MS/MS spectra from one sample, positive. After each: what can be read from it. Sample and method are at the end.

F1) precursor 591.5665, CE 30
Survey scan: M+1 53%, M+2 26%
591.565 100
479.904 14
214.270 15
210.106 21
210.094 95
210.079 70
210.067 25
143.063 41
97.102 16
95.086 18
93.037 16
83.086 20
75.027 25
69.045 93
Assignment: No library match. No formula scored well. Small ions: 97.102 C7H13+, 95.086 C7H11+, 83.086 C6H11+, 69.045 C3H5N2+. RT 972 s.

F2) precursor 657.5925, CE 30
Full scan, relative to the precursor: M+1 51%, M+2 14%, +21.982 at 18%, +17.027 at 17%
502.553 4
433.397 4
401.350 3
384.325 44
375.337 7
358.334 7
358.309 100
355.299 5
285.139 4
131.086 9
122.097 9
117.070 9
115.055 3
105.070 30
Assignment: Tentative composition C42H77N2O3+. RT 969 s.

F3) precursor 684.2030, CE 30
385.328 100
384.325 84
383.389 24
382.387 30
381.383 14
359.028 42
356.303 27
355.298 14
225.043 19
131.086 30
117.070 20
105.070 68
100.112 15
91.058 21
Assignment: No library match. No formula scored well. Small ions: 131.086 C10H11+, 117.070 C9H9+, 105.070 C8H9+, 100.112 C6H14N+. The spectrum may be mixed. RT 973 s.

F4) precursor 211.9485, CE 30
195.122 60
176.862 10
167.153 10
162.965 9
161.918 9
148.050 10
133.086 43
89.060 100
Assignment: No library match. No formula scored well. The spectrum may be mixed. RT 982 s.

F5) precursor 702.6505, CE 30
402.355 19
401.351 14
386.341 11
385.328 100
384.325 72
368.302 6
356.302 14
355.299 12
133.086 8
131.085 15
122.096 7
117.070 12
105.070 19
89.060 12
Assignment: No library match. No formula scored well. Small ions: 133.086 C6H13O3+, 131.085 C10H11+, 122.096 C8H12N+, 117.070 C9H9+, 105.070 C8H9+, 89.060 C4H9O2+. The spectrum may be mixed. RT 976 s.

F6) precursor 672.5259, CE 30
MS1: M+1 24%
520.723 9
365.381 8
310.246 10
300.930 10
278.246 9
239.968 10
210.249 10
200.018 9
177.112 13 C8H17O4+
133.086 68 C6H13O3+
105.070 10 C8H9+
89.060 100 C4H9O2+
Assignment: Tentatively CCCCCCCCCCCCCCOCCOCCOCCOCCOCCOCCOCCOCCOCCOCCO or a related isomer (C34H70O11, [M+NH4]+). Confidence 0.52. RT 971 s.
Candidates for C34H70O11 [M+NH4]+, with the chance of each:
  CCCCCCCCCCCCCCOCCOCCOCCOCCOCCOCCOCCOCCOCCOCCO: 0.38
  not listed: 0.62

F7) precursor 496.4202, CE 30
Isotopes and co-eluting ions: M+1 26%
478.496 5
315.883 5
283.174 9
236.778 4
202.247 5
200.216 4
177.112 20
133.086 77
89.060 100
87.045 6 C4H7O2+
71.086 4
68.076 4
67.889 4
Assignment: Likely formula C26H54O7 ([M+NH4]+, ion C26H58NO7+). Confidence 0.89. RT 975 s.
Candidates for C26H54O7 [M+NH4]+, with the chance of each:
  3,6,9,12,15,18-Hexaoxadotriacontan-1-ol, CCCCCCCCCCCCCCOCCOCCOCCOCCOCCOCCO: 0.30
  CCCCCCCCCCCCC(C)OCCOCCOCCOCCOCCOCCO (in silico): 0.07
  not listed: 0.63

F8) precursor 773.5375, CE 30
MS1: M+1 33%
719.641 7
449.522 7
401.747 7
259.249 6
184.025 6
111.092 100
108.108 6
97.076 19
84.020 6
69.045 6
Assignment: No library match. No formula scored well. Small ions: 111.092 C6H11N2+, 97.076 C5H9N2+, 69.045 C3H5N2+. RT 972 s.

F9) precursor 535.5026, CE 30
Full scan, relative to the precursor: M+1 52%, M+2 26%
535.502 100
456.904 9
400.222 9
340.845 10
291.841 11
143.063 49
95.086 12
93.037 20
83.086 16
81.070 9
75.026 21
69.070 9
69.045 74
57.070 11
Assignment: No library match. No formula scored well. Small ions: 95.086 C7H11+, 83.086 C6H11+, 81.070 C6H9+, 69.070 C5H9+, 69.045 C3H5N2+, 57.070 C4H9+. RT 973 s.

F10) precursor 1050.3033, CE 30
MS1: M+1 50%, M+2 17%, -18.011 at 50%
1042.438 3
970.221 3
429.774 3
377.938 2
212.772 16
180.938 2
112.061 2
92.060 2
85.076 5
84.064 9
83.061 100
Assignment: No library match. No formula scored well. Small ions: 85.076 C4H9N2+, 83.061 C4H7N2+. RT 976 s.

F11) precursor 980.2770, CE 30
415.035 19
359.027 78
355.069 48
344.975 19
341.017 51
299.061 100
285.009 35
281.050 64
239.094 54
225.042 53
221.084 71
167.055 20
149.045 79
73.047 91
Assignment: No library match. No formula scored well. Small ions: 149.045 C5H9O5+. RT 982 s.

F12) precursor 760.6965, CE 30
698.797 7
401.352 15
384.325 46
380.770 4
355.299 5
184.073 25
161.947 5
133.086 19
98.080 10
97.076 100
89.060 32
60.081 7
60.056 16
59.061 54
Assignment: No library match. No formula scored well. Small ions: 133.086 C6H13O3+, 97.076 C5H9N2+, 89.060 C4H9O2+. The spectrum may be mixed. RT 971 s.

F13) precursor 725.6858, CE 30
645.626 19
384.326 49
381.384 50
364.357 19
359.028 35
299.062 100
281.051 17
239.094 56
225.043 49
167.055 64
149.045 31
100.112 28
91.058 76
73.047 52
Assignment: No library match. No formula scored well. Small ions: 149.045 C5H9O5+, 100.112 C6H14N+. The spectrum may be mixed. RT 982 s.

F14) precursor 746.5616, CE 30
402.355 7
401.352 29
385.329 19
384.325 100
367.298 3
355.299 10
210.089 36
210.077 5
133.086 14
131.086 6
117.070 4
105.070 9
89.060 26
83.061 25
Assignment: Tentative composition C37H80NO13+. This spectrum alone may not be enough to confirm it. The spectrum may be mixed. RT 971 s.

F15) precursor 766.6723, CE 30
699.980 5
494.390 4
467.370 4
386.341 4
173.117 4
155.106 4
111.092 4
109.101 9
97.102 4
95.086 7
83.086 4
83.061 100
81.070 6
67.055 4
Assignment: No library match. No formula scored well. Small ions: 109.101 C8H13+, 95.086 C7H11+, 83.061 C4H7N2+, 81.070 C6H9+. RT 981 s.

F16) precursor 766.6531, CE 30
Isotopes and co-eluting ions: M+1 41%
577.519 22 C37H69O4+ (loss of C9H19NO3)
493.387 35
467.372 45 C28H51O5+
173.117 30 C9H17O3+
155.106 27 C9H15O2+
109.101 100 C8H13+
97.101 21 C7H13+
97.076 26
95.086 38 C7H11+
83.086 38 C6H11+
81.070 29 C6H9+
71.086 25 C5H11+
67.055 44 C5H7+
57.071 23 C4H9+
Assignment: Tentative composition C46H88NO7+. RT 980 s.

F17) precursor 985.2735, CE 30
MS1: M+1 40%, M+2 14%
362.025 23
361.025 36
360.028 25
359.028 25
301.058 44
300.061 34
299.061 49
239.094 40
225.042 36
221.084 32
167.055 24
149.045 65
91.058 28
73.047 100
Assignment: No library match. No formula scored well. Small ions: 149.045 C5H9O5+. RT 984 s.

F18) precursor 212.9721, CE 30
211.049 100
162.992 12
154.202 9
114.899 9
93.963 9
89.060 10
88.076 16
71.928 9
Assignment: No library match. No formula scored well. The spectrum may be mixed. RT 981 s.

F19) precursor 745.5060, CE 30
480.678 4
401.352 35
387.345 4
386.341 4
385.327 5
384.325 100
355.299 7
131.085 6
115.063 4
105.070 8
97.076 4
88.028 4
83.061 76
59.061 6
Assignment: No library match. No formula scored well. Small ions: 131.085 C10H11+, 105.070 C8H9+, 83.061 C4H7N2+, 59.061 C2H7N2+. The spectrum may be mixed. RT 970 s.

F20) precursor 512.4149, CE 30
440.904 11
256.262 11
177.112 14 C8H17O4+
160.860 10
133.086 79 C6H13O3+
133.065 22 C9H9O+
118.156 10
107.049 12 C7H7O+
89.060 100 C4H9O2+
68.977 9
61.992 10
51.055 9
Assignment: Tentative composition C26H58NO8+. This spectrum alone may not be enough to confirm it. Confidence 0.74. RT 986 s.
Candidates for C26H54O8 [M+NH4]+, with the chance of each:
  Dodecylheptaglycol, CCCCCCCCCCCCOCCOCCOCCOCCOCCOCCOCCO: 0.45
  not listed: 0.55

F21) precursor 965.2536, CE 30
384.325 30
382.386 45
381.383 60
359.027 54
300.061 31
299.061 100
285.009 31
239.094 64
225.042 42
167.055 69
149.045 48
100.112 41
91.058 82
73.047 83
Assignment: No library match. No formula scored well. Small ions: 149.045 C5H9O5+, 100.112 C6H14N+. The spectrum may be mixed. RT 977 s.

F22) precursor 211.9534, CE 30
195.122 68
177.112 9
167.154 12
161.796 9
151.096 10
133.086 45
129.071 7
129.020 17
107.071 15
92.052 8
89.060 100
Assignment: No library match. No formula scored well. The spectrum may be mixed. RT 982 s.

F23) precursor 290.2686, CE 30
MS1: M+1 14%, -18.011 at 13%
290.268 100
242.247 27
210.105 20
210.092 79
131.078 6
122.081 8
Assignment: Composition C16H36NO3+; not identified further. This scan alone may not settle the call. RT 972 s.

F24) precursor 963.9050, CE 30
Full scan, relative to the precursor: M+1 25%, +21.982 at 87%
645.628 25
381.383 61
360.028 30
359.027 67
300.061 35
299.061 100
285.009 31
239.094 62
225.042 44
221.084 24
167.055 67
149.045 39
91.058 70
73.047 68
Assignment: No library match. No formula scored well. Small ions: 149.045 C5H9O5+. RT 984 s.

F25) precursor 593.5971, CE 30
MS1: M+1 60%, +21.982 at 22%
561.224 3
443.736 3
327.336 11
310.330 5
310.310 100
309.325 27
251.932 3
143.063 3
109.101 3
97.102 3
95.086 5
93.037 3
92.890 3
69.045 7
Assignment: Composition C38H77N2O2+; not identified further. RT 975 s.

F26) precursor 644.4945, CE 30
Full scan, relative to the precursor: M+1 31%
557.437 10
442.340 10
231.978 7
203.824 8
179.975 8
177.112 9 C8H17O4+
133.086 67 C6H13O3+
89.060 100 C4H9O2+
64.081 9
Assignment: Likely formula C32H66O11 ([M+NH4]+, ion C32H70NO11+). Class: Organooxygen compounds. Confidence 0.85. RT 969 s.
Candidates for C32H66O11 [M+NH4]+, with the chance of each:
  CCCCCCCCCCCCOCCOCCOCCOCCOCCOCCOCCOCCOCCOCCO: 0.20
  CC(C)CC(C)CC(CC(C)C)OCCOCCOCCOCCOCCOCCOCCOCCOCCOCCO: 0.06
  CCCCCCCCCCC(C)OCCOCCOCCOCCOCCOCCOCCOCCOCCOCCO (in silico): 0.04
  not listed: 0.70

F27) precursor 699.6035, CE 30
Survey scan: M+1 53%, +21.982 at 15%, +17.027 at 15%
417.346 26
401.350 7
400.348 10
400.321 49 C26H42NO2+
399.337 8 C26H43N2O+
384.326 100 C26H42NO+
355.298 11
288.231 8
145.101 11 C11H13+
131.085 18 C10H11+
122.096 39 C8H12N+
117.070 16 C9H9+
105.070 85 C8H9+
97.102 7 C7H13+
Assignment: Tentative composition C44H79N2O4+. Confidence 0.64. RT 973 s.
Candidates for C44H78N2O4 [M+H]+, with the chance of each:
  CCCCCCC(O)CC=CCCCCCCCC(=O)NCc1cccc(CNC(=O)CCCCCCCCCCC(O)CCCCCC)c1 (in silico): 0.15
  not listed: 0.85

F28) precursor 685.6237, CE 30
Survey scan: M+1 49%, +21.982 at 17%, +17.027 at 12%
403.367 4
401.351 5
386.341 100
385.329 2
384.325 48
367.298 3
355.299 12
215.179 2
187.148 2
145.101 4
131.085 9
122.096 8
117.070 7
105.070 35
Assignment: Tentative composition C44H81N2O3+. RT 972 s.

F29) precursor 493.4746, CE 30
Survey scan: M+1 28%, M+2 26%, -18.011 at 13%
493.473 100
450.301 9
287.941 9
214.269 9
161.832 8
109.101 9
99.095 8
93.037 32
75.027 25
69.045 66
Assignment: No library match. No formula scored well. Small ions: 109.101 C8H13+, 69.045 C3H5N2+. RT 970 s.

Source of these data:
Mass spectrometer: Thermo Q Exactive HF-X Orbitrap
Preparation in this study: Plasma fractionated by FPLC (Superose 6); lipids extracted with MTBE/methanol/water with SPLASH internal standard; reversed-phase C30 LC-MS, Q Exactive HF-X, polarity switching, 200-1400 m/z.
Run type: pooled QC
Method: reversed phase C30, polarity switching
Sample metadata: sec fraction: QC Pool; chromatography: Reversed phase; Thermo Accucore C30 (150 x 2.1 mm, 2.6 µm); sample source: Plasma VLDL Fraction
Title: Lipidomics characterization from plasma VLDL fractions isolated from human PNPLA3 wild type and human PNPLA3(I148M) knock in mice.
